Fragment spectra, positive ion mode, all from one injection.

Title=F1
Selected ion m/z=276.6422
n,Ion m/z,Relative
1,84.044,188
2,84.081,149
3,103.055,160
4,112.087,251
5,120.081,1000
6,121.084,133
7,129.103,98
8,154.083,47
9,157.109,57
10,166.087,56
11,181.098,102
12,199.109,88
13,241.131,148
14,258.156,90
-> Formula: undetermined. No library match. RT = 2.6 min

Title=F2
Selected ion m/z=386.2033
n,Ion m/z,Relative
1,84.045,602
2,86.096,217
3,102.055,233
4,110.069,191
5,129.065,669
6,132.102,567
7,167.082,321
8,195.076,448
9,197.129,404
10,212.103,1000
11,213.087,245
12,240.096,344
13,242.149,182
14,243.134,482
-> Small ions: 129.065 C5H9N2O2+, 102.055 C4H8NO2+, 86.096 C5H12N+, 84.045 C4H6NO+. Formula: undetermined. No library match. RT = 2.7 min

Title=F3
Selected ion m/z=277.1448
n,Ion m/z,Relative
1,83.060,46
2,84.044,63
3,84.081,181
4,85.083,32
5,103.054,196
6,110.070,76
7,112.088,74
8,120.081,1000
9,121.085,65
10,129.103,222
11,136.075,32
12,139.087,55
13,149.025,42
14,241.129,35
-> Small ions: 103.054 C8H7+, 84.081 C5H10N+. Formula: undetermined. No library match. RT = 2.9 min

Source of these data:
Species: Kyphosus
Instrument: maXis
Extract: 50% MeOH/H2O
Gut section: stomach
Method: polar C18, ESI positive, DDA, maXis HD
Material: gut digesta
Study: Fishgut Samples from Kona June 2019
